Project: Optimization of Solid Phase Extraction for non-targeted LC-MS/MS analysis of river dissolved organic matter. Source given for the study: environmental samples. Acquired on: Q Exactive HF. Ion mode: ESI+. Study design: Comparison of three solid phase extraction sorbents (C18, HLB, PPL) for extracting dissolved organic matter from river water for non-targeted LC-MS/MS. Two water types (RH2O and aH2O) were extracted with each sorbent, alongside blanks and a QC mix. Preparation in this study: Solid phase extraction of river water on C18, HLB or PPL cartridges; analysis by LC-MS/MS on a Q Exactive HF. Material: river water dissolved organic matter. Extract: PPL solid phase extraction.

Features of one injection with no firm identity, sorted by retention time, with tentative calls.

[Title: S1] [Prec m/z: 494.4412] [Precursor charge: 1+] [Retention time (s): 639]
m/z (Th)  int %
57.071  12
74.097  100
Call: Best ion formula, uncertain: C27H60NO6+. This spectrum alone may not be enough to confirm it.
Annotated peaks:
57.071 C4H9+

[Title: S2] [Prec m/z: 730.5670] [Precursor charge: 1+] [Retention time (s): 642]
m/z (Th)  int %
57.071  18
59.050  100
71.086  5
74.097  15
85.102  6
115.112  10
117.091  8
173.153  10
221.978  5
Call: Likely formula C37H76O12 ([M+NH4]+, ion C37H80NO12+).
Annotated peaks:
117.091 C6H13O2+
115.112 C7H15O+
85.102 C6H13+
71.086 C5H11+
59.050 C3H7O+
57.071 C4H9+
Chance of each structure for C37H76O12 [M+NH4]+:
CCCCOCC(C)OCC(C)OCC(C)OCC(C)OCC(C)OCC(C)OCC(C)OCC(C)OCC(C)OCC(C)OCC(C)O 35%
CCCCOC(C)COC(C)COC(C)COC(C)COC(C)COC(C)COC(C)COC(C)COC(C)COC(C)COC(C)CO 20%
CCCCOCCCOCCCOCCCOCCCOCCCOCCCOCCCOCCCOCCCOCCCOCCCO 3%
something else 42%

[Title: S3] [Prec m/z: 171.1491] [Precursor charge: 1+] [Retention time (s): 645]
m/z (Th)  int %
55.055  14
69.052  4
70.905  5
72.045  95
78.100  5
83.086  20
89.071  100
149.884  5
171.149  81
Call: Likely formula C9H18N2O ([M+H]+, ion C9H19N2O+).
Annotated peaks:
171.149 C9H19N2O+ precursor
89.071 C3H9N2O+ loss of C6H10
83.086 C6H11+ loss of C3H8N2O
72.045 C3H6NO+ loss of C6H13N
55.055 C4H7+
Chance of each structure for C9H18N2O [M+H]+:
3-Cyclohexyl-1,1-dimethylurea, CN(C)C(=O)NC1CCCCC1 24%
something else 76%

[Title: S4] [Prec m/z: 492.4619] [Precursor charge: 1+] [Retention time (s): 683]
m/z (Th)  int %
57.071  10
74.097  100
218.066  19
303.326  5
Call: Best ion formula, uncertain: C28H62NO5+. Another ion of the same compound would help confirm this.
Annotated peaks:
74.097 C4H12N+
57.071 C4H9+

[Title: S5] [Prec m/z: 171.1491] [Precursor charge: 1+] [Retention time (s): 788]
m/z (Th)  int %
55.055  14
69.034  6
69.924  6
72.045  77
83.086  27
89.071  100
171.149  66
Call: Likely formula C9H18N2O ([M+H]+, ion C9H19N2O+).
Annotated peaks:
171.149 C9H19N2O+ precursor
89.071 C3H9N2O+ loss of C6H10
83.086 C6H11+ loss of C3H8N2O
72.045 C3H6NO+ loss of C6H13N
69.034 C4H5O+
55.055 C4H7+
Chance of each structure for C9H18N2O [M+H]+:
3-Cyclohexyl-1,1-dimethylurea, CN(C)C(=O)NC1CCCCC1 14%
something else 86%

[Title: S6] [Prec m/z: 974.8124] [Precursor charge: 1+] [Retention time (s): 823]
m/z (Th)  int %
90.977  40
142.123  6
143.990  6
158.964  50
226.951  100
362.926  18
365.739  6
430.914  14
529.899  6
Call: Likely salt cluster ion: C14H10O24F6Na13+.

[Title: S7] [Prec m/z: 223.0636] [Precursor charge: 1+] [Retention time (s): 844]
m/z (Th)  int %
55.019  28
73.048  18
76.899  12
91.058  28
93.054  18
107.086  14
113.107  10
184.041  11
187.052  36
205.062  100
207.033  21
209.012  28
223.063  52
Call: Small ions: 93.054 C3H9O3+.

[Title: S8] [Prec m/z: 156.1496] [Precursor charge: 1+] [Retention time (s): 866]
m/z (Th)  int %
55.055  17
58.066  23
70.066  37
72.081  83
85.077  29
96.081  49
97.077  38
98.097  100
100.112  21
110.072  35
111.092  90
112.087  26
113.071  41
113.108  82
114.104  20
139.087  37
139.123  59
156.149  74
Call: Best ion formula, uncertain: C8H18N3+.
Annotated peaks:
156.149 C8H18N3+ precursor
139.123 C8H15N2+ loss of NH3
114.104 C5H12N3+ loss of C3H6
113.108 C6H13N2+ loss of C2H5N
112.087 C5H10N3+ loss of C3H8
111.092 C6H11N2+ loss of C2H7N
100.112 C6H14N+ loss of C2H4N2
98.097 C6H12N+ loss of C2H6N2
97.077 C5H9N2+ loss of C3H9N
96.081 C6H10N+ loss of C2H8N2
85.077 C4H9N2+ loss of C4H9N
72.081 C4H10N+ loss of C4H8N2
70.066 C4H8N+ loss of C4H10N2
58.066 C3H8N+ loss of C5H10N2
55.055 C4H7+

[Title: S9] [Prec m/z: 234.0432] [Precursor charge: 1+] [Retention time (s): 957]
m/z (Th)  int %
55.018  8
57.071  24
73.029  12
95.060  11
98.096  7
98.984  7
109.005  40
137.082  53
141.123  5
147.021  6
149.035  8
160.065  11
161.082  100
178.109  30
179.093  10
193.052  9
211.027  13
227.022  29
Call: Small ions: 98.096 C6H12N+, 95.060 C5H7N2+, 73.029 C3H5O2+.
